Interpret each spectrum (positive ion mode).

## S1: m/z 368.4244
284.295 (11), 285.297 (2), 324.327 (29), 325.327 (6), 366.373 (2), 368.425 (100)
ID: Tentative composition C25H54N+. Eluted at 10.2 min.

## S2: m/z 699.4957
95.086 (7, C7H11+), 109.102 (3), 121.099 (3), 123.117 (3), 135.118 (5), 137.132 (4), 148.994 (3), 149.130 (4), 155.008 (5, C3H8O5P+), 159.116 (3), 163.146 (3), 183.041 (14, C5H12O5P+), 239.237 (9, C16H31O+), 250.251 (4), 261.220 (5, C18H29O+), 262.252 (20), 263.241 (7), 280.264 (3), 313.274 (13, C19H37O3+), 314.276 (6), 317.248 (3), 337.275 (5, C21H37O3+), 573.488 (100, C37H65O4+), 574.494 (33), 575.503 (58, C37H67O4+), 576.507 (19), 577.517 (12, C37H69O4+), 603.530 (3)
ID: Tentatively CCC=CCC=CCC=CCCCCCCCC(=O)OC(COC(=O)CCCCCCCCCCCCCCC)COP(=O)(O)OCC or a related isomer (C39H71O8P, [M+H]+). Class: Glycerophospholipids. Eluted at 10.2 min.
Structure candidates for C39H71O8P [M+H]+, most likely first: CCC=CCC=CCC=CCCCCCCCC(=O)OC(COC(=O)CCCCCCCCCCCCCCC)COP(=O)(O)OCC: 64%; not listed: 36%

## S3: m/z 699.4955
95.085 (7, C7H11+), 98.983 (3), 109.101 (7, C8H13+), 121.101 (9, C9H13+), 135.116 (9, C10H15+), 137.132 (4, C10H17+), 148.995 (6), 149.130 (6, C11H17+), 155.010 (3), 159.112 (3), 183.039 (13, C5H12O5P+), 239.237 (12, C16H31O+), 243.208 (4, C18H27+), 261.225 (6), 263.237 (5, C18H31O+), 313.272 (16, C19H37O3+), 314.272 (4), 317.250 (3), 335.259 (8, C21H35O3+), 573.487 (100, C37H65O4+), 574.490 (40), 575.503 (75, C37H67O4+), 576.504 (18), 577.523 (11), 578.523 (6), 599.496 (4), 601.524 (4), 699.492 (3, C39H72O8P+ (precursor))
ID: Tentatively CCC=CCC=CCC=CCCCCCCCC(=O)OC(COC(=O)CCCCCCCCCCCCCCC)COP(=O)(O)OCC or a related isomer (C39H71O8P, [M+H]+). Class: Glycerophospholipids. Eluted at 10.2 min.
Structure candidates for C39H71O8P [M+H]+, most likely first: CCC=CCC=CCC=CCCCCCCCC(=O)OC(COC(=O)CCCCCCCCCCCCCCC)COP(=O)(O)OCC: 64%; not listed: 36%

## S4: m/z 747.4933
81.071 (5, C6H9+), 95.083 (6), 135.116 (6, C10H15+), 148.997 (100, C2H7NaO4P+), 167.006 (6, C2H9NaO5P+), 313.273 (5, C19H37O3+), 337.266 (6), 465.235 (10), 467.256 (11), 575.504 (37, C37H67O4+), 576.501 (15), 599.509 (28), 600.508 (11), 601.516 (12), 603.536 (27, C39H71O4+), 604.540 (7), 621.484 (61), 622.485 (30), 623.496 (19, C39H68NaO4+), 625.518 (9, C39H70NaO4+), 745.482 (24), 747.493 (84, C41H73NaO8P+ (precursor))
ID: C41H73NaO8P+; most likely C41H73O8P as [M+Na]+. No structure assigned. Class: Glycerophospholipids. Eluted at 10.4 min.
Structure candidates for C41H73O8P [M+Na]+, most likely first: CCCCCC=CCC=CCCCCCCCC(=O)OCC(COP(=O)(O)OCC)OC(=O)CCCCCCCC=CCC=CCCCCC: 30%; CCCC=CCC=CCCCCCCCC(=O)OCC(COP(=O)(O)OCC)OC(=O)CCCCCCCCCC=CCC=CCCCCC: 12%; CCC=CCC=CCC=CCC=CCCC(=O)OC(COC(=O)CCCCCCCCCCCCCCCCCCC)COP(=O)(O)OCC: 5%; CCCCC=CCC=CCCCCCCCC(=O)OCC(COP(=O)(O)OCC)OC(=O)CCCCCCCC=CCC=CCCCCCC: 4%; not listed: 49%

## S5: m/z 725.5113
95.085 (5, C7H11+), 109.101 (9, C8H13+), 121.099 (7, C9H13+), 135.116 (7, C10H15+), 148.996 (100), 149.130 (5), 183.042 (6), 261.221 (8, C18H29O+), 263.235 (7, C18H31O+), 265.250 (6, C18H33O+), 337.273 (13, C21H37O3+), 339.288 (10, C21H39O3+), 461.263 (5, C23H42O7P+), 467.254 (8, C25H40O6P+), 574.491 (9), 575.501 (24, C37H67O4+), 576.512 (6), 577.508 (10), 596.477 (13), 597.485 (54), 598.487 (19), 599.504 (98, C39H67O4+), 600.505 (46), 601.515 (21, C39H69O4+), 603.536 (14, C39H71O4+), 722.487 (19), 723.493 (62), 725.508 (35, C41H74O8P+ (precursor))
ID: Tentative composition C41H74O8P+. Class: Glycerophospholipids. Eluted at 10.6 min.

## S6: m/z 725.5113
95.086 (7, C7H11+), 97.102 (5, C7H13+), 135.120 (5), 148.996 (97, C2H7NaO4P+), 149.999 (8), 263.237 (6, C18H31O+), 335.259 (7, C21H35O3+), 337.269 (11), 339.289 (9, C21H39O3+), 443.257 (5), 444.261 (6), 461.263 (7), 467.250 (9, C23H41NaO6P+), 574.489 (8), 575.505 (23, C37H67O4+), 576.504 (16), 577.517 (9), 596.464 (12), 597.484 (47), 598.488 (20), 599.500 (100, C37H68NaO4+), 600.507 (45), 601.517 (18, C37H70NaO4+), 603.534 (25, C37H72NaO4+), 685.430 (8), 722.485 (23), 723.491 (54), 725.506 (22, C39H75NaO8P+ (precursor))
ID: C39H75NaO8P+; most likely C39H75O8P as [M+Na]+. No structure assigned. Class: Glycerophospholipids. Eluted at 10.7 min.
Structure candidates for C39H75O8P [M+Na]+, most likely first: 1-palmitoyl-2-oleoyl-glycero-3-phosphoethanol, CCCCCCCCC=CCCCCCCCC(=O)OC(COC(=O)CCCCCCCCCCCCCCC)COP(=O)(O)OCC: 30%; CCCCCCCCC=CCCCCCCCC(=O)OCC(COP(=O)(O)OCC)OC(=O)CCCCCCCCCCCCCCC: 11%; not listed: 59%

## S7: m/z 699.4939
95.085 (14, C7H11+), 107.083 (5), 111.115 (5, C8H15+), 119.085 (5, C9H11+), 123.111 (5), 127.013 (5), 135.116 (12, C10H15+), 148.995 (13), 183.041 (11, C5H12O5P+), 239.237 (11, C16H31O+), 261.220 (10, C18H29O+), 311.296 (7, C20H39O2+), 313.272 (26, C19H37O3+), 318.248 (5), 335.262 (7), 337.276 (10), 573.485 (100, C37H65O4+), 574.491 (44), 575.504 (95, C37H67O4+), 576.508 (34), 577.518 (20, C37H69O4+), 599.500 (7, C39H67O4+ (loss of H5O4P))
ID: Tentatively CCC=CCC=CCC=CCCCCCCCC(=O)OC(COC(=O)CCCCCCCCCCCCCCC)COP(=O)(O)OCC or a related isomer (C39H71O8P, [M+H]+). Class: Glycerophospholipids. Eluted at 10.7 min.
Structure candidates for C39H71O8P [M+H]+, most likely first: CCC=CCC=CCC=CCCCCCCCC(=O)OC(COC(=O)CCCCCCCCCCCCCCC)COP(=O)(O)OCC: 64%; not listed: 36%

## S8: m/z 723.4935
95.085 (7, C7H11+), 109.102 (5, C8H13+), 131.086 (5, C10H11+), 148.996 (100), 155.009 (5, C3H8O5P+), 167.007 (13), 261.220 (5, C18H29O+), 263.234 (9, C18H31O+), 443.248 (7), 461.267 (5, C23H42O7P+), 465.239 (7, C25H38O6P+), 467.258 (8), 551.316 (5), 573.490 (19), 574.490 (7), 575.506 (19), 576.502 (7), 577.517 (17, C37H69O4+), 595.468 (37), 596.477 (13), 597.487 (50), 598.487 (23), 599.503 (79, C39H67O4+), 600.507 (22), 601.517 (15, C39H69O4+), 685.436 (5), 721.477 (59), 723.492 (43, C41H72O8P+ (precursor))
ID: C41H72O8P+; most likely C41H71O8P as [M+H]+. No structure assigned. A better scan would help confirm this. Eluted at 10.8 min.
Structure candidates for C41H71O8P [M+H]+, most likely first: CCC=CCC=CCC=CCCCCCCCC(=O)OC(COC(=O)CCCCCCCC=CCC=CCCCCC)COP(=O)(O)OCC: 38%; not listed: 62%

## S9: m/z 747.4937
148.998 (100, C2H7NaO4P+), 167.010 (7), 263.240 (10), 465.241 (8), 467.258 (7), 468.260 (6), 485.263 (5), 576.515 (6), 599.504 (30, C39H67O4+), 600.511 (5), 601.518 (6), 603.532 (23), 604.545 (7), 619.469 (14), 620.473 (10), 621.485 (44), 622.483 (29), 623.500 (15, C39H68NaO4+), 625.518 (11, C39H70NaO4+), 744.462 (10), 745.468 (42), 745.578 (6), 747.491 (55, C41H73NaO8P+ (precursor))
ID: Tentatively CCCCCC=CCC=CCCCCCCCC(=O)OCC(COP(=O)(O)OCC)OC(=O)CCCCCCCC=CCC=CCCCCC or a related isomer (C41H73O8P, [M+Na]+). Class: Glycerophospholipids. Eluted at 10.9 min.
Structure candidates for C41H73O8P [M+Na]+, most likely first: CCCCCC=CCC=CCCCCCCCC(=O)OCC(COP(=O)(O)OCC)OC(=O)CCCCCCCC=CCC=CCCCCC: 50%; CCCC=CCC=CCCCCCCCC(=O)OCC(COP(=O)(O)OCC)OC(=O)CCCCCCCCCC=CCC=CCCCCC: 7%; CCCCC=CCC=CCCCCCCCC(=O)OCC(COP(=O)(O)OCC)OC(=O)CCCCCCCC=CCC=CCCCCCC: 3%; not listed: 40%

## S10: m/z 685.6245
105.069 (10, C8H9+), 131.086 (6, C10H11+), 355.297 (6), 384.326 (68, C26H42NO+), 385.329 (16), 386.341 (100, C26H44NO+), 387.345 (33), 388.349 (4), 401.353 (24, C26H45N2O+), 402.355 (7), 403.368 (20, C26H47N2O+), 404.372 (6), 417.340 (3), 667.617 (18), 668.616 (8), 683.439 (2)
ID: Tentative composition C44H81N2O3+. Eluted at 11.1 min.
Structure candidates for C44H80N2O3 [M+H]+, most likely first: CCCCCCCCCCCCCCCCCC(=O)NCc1cccc(CNC(=O)CCCCCCCCCCC(O)CCCCCC)c1: 26%; not listed: 74%

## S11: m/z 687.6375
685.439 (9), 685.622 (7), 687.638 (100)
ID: The ion is C42H84N2NaO3+. This ion alone may not settle the call. Eluted at 11.3 min.

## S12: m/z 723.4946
95.086 (7, C7H11+), 121.099 (5), 148.996 (100, C2H7NaO4P+), 150.000 (5), 167.010 (5), 239.233 (5), 263.239 (6), 443.244 (8), 461.281 (5), 467.249 (12, C23H41NaO6P+), 573.490 (13, C37H65O4+), 574.497 (8), 575.498 (11), 576.508 (8), 577.519 (11), 595.466 (24), 596.456 (10), 597.483 (36), 598.493 (15), 599.502 (30, C37H68NaO4+), 600.508 (9), 601.521 (6), 685.436 (17), 721.474 (43), 721.618 (13), 723.493 (33, C39H73NaO8P+ (precursor))
ID: Tentatively CCCCCC=CCC=CCCCCCCCC(=O)OCC(COP(=O)(O)OCC)OC(=O)CCCCCCCCCCCCCCC or a related isomer (C39H73O8P, [M+Na]+). Class: Glycerophospholipids. Eluted at 11.4 min.
Structure candidates for C39H73O8P [M+Na]+, most likely first: 1-palmitoyl-2-linoleoyl-glycero-3-phosphoethanol, CCCCCC=CCC=CCCCCCCCC(=O)OC(COC(=O)CCCCCCCCCCCCCCC)COP(=O)(O)OCC: 30%; CCCCCC=CCC=CCCCCCCCC(=O)OCC(COP(=O)(O)OCC)OC(=O)CCCCCCCCCCCCCCC: 20%; CCCCCC=CCC=CCCCCCCCC(=O)OC(COC(=O)C(C)CCCCCCCCCCCCC)COP(=O)(O)OCC: 4%; not listed: 46%

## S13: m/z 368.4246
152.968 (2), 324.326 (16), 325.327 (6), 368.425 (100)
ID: Tentative composition C25H54N+. Eluted at 11.7 min.

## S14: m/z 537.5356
281.295 (14, C18H37N2+), 282.279 (100, C18H36NO+), 283.282 (22), 299.305 (20, C18H39N2O+), 300.309 (5), 537.535 (3, C34H69N2O2+ (precursor))
ID: Tentatively N-[2-(hexadecanoylamino)ethyl]hexadecanamide, CCCCCCCCCCCCCCCC(=O)NCCNC(=O)CCCCCCCCCCCCCCC or a related isomer (C34H68N2O2, [M+H]+). Class: Fatty Acyls. Eluted at 12.0 min.
Structure candidates for C34H68N2O2 [M+H]+, most likely first: N-[2-(hexadecanoylamino)ethyl]hexadecanamide, CCCCCCCCCCCCCCCC(=O)NCCNC(=O)CCCCCCCCCCCCCCC: 68%; not listed: 32%

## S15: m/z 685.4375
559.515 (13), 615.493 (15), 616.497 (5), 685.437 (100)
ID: Tentative composition C42H63NaO4P+. This ion alone may not settle the call. Eluted at 12.0 min.

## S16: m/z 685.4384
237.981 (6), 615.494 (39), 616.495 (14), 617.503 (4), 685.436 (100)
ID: Reads as siloxane background ion. A better scan would help confirm this. Eluted at 12.1 min.

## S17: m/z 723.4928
123.042 (4), 148.996 (100, C2H7NaO4P+), 152.966 (5), 167.006 (7, C2H9NaO5P+), 237.977 (6), 239.237 (4), 443.258 (5), 465.244 (4), 467.257 (6), 468.256 (5), 573.490 (6), 575.505 (18, C37H67O4+), 576.512 (8), 577.517 (6), 595.472 (9, C32H68O7P+), 596.491 (4), 597.485 (36), 598.497 (11), 599.508 (6), 685.436 (30), 686.436 (7), 721.473 (15), 723.496 (35, C39H73NaO8P+ (precursor))
ID: Tentatively CCCCCC=CCC=CCCCCCCCC(=O)OCC(COP(=O)(O)OCC)OC(=O)CCCCCCCCCCCCCCC or a related isomer (C39H73O8P, [M+Na]+). Class: Glycerophospholipids. Eluted at 12.3 min.
Structure candidates for C39H73O8P [M+Na]+, most likely first: 1-palmitoyl-2-linoleoyl-glycero-3-phosphoethanol, CCCCCC=CCC=CCCCCCCCC(=O)OC(COC(=O)CCCCCCCCCCCCCCC)COP(=O)(O)OCC: 30%; CCCCCC=CCC=CCCCCCCCC(=O)OCC(COP(=O)(O)OCC)OC(=O)CCCCCCCCCCCCCCC: 20%; CCCCCC=CCC=CCCCCCCCC(=O)OC(COC(=O)C(C)CCCCCCCCCCCCC)COP(=O)(O)OCC: 4%; not listed: 46%

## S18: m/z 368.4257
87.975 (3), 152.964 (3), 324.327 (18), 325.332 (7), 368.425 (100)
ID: Tentative composition C25H54N+. Eluted at 12.3 min.

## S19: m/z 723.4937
148.996 (100, C2H7NaO4P+), 150.000 (5), 167.006 (6, C2H9NaO5P+), 239.236 (4, C16H31O+), 443.254 (6), 461.260 (5), 465.237 (4, C23H39NaO6P+), 467.249 (7, C23H41NaO6P+), 468.257 (5), 573.488 (4), 575.502 (38), 576.502 (11), 577.516 (4), 595.466 (9), 596.467 (4), 597.486 (45), 598.487 (29), 599.492 (9), 600.503 (5), 615.493 (5), 685.433 (16), 686.438 (7), 721.420 (4), 721.483 (15), 723.494 (69, C39H73NaO8P+ (precursor))
ID: Tentatively CCCCCC=CCC=CCCCCCCCC(=O)OCC(COP(=O)(O)OCC)OC(=O)CCCCCCCCCCCCCCC or a related isomer (C39H73O8P, [M+Na]+). Class: Glycerophospholipids. Eluted at 12.5 min.
Structure candidates for C39H73O8P [M+Na]+, most likely first: 1-palmitoyl-2-linoleoyl-glycero-3-phosphoethanol, CCCCCC=CCC=CCCCCCCCC(=O)OC(COC(=O)CCCCCCCCCCCCCCC)COP(=O)(O)OCC: 30%; CCCCCC=CCC=CCCCCCCCC(=O)OCC(COP(=O)(O)OCC)OC(=O)CCCCCCCCCCCCCCC: 20%; CCCCCC=CCC=CCCCCCCCC(=O)OC(COC(=O)C(C)CCCCCCCCCCCCC)COP(=O)(O)OCC: 4%; not listed: 46%

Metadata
Source given for the study: food metagenome
Instrument: maXis
Sample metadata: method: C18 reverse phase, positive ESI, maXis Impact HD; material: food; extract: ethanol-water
Project: GFOP - Food - Plate1-26;28
